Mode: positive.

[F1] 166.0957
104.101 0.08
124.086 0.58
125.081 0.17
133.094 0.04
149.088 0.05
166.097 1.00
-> Precursor loses C2H2O to 124.086. Fragments with one fitting formula: 124.086 C6H10N3+. Formula: undetermined. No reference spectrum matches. Elutes at 7.9 min.

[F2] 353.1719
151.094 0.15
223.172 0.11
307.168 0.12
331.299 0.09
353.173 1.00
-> Composition C20H26NaO4+; not identified further. This ion alone may not settle the call. Elutes at 8.1 min.

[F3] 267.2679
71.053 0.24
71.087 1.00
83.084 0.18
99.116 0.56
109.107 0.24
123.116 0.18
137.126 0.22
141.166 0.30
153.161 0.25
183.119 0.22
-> Tentative composition C18H35O+. This scan alone may not settle the call. Elutes at 8.1 min.

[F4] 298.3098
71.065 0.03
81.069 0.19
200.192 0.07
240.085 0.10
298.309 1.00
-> Tentative composition C19H40NO+. Elutes at 8.2 min.

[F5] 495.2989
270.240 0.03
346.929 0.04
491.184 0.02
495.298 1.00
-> Tentative composition C33H39N2O2+. This scan alone may not settle the call. Elutes at 8.3 min.

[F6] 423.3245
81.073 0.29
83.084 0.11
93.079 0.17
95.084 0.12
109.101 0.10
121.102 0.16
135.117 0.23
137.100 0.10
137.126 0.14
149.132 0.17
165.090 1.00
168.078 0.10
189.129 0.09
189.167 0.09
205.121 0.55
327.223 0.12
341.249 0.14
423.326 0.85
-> Ion C29H43O2+, likely [M+H]+ of C29H42O2; structure open. Likely class: Prenol lipids. Confidence 0.73. Elutes at 8.6 min.
Peak formulas, by exact mass: m/z 109.101 C8H13+; m/z 121.102 C9H13+; m/z 135.117 C10H15+; m/z 149.132 C11H17+; m/z 165.090 C10H13O2+; m/z 205.121 C13H17O2+; m/z 341.249 C23H33O2+ loss of C6H10; m/z 423.326 precursor
Candidates, with the chance of each: CC(C)=CCCC(C)=CC=CC(C)=CCCC1(C)CCc2c(C)c(O)c(C)c(C)c2O1 as [M+H]+ (23%); Vatiquinone, CC(C)=CCCC(C)=CCCC(C)=CCCC(C)(O)CCC1=C(C)C(=O)C(C)=C(C)C1=O as [M+H-H2O]+ (5%); none of these (72%)

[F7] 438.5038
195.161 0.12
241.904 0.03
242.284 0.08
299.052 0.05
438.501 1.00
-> Tentative composition C30H64N+. Elutes at 8.7 min.

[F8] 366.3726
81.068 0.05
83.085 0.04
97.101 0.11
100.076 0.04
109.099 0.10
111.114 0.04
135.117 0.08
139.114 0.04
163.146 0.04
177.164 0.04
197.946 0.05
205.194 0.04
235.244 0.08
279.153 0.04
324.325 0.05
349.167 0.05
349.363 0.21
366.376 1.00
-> Precursor loses C3H6 to 324.325. Fragments with one fitting formula: 135.117 C10H15+, 100.076 C5H10NO+, 97.101 C7H13+, 83.085 C6H11+. Formula: undetermined. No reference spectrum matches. Elutes at 8.9 min.

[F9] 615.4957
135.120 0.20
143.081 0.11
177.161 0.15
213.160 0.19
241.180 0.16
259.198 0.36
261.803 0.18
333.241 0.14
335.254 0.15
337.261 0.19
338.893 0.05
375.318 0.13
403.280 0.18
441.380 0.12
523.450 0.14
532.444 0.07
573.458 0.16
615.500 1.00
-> Tentative composition C39H67O5+. This scan alone may not settle the call. Much of the strong signal is not assigned to this ion. Elutes at 8.9 min.

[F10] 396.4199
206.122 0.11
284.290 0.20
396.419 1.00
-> Composition C26H54NO+; not identified further. This scan alone may not settle the call. Elutes at 9.3 min.

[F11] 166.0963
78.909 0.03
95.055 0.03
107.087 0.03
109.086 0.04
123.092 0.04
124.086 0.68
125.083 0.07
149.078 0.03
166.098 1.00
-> Tentative composition C8H12N3O+. This scan alone may not settle the call. Elutes at 9.4 min.

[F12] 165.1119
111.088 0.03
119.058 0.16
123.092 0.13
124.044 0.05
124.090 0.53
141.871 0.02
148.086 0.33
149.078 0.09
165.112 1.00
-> Precursor loses NH3 to 148.086. Fragments with one fitting formula: 148.086 C8H10N3+, 123.092 C7H11N2+. Formula: undetermined. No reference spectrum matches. Elutes at 9.4 min.

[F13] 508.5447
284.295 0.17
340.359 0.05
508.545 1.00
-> [M+H]+ of C34H69NO; a weak lead is N-octadecylhexadecanamide, CCCCCCCCCCCCCCCCCCNC(=O)CCCCCCCCCCCCCCC or something close to it. This scan alone may not settle the call. Confidence 0.54. Elutes at 9.5 min.
Peak formulas, by exact mass: m/z 284.295 C18H38NO+; m/z 340.359 C22H46NO+ loss of C12H24; m/z 508.545 precursor
Candidates for C34H69NO [M+H]+, with the chance of each: N-octadecylhexadecanamide, CCCCCCCCCCCCCCCCCCNC(=O)CCCCCCCCCCCCCCC (54%); none of these (46%)

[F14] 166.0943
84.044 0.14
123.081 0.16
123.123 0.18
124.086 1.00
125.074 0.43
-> Fragments with one fitting formula: 84.044 C4H6NO+. Formula: undetermined. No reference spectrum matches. Elutes at 10.4 min.

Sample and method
Organism: Rosmarinus officinalis
Instrument: Maxis II qTOF
Study design: 3D molecular cartography of a rosemary plant, mapping metabolite distribution across plant zones and organs (leaf, stem, flower). Samples were taken from numbered zones of one plant, with solvent blanks included.
Material: flower
Method: Maxis II qTOF
Setting: plant zone 4
Dataset: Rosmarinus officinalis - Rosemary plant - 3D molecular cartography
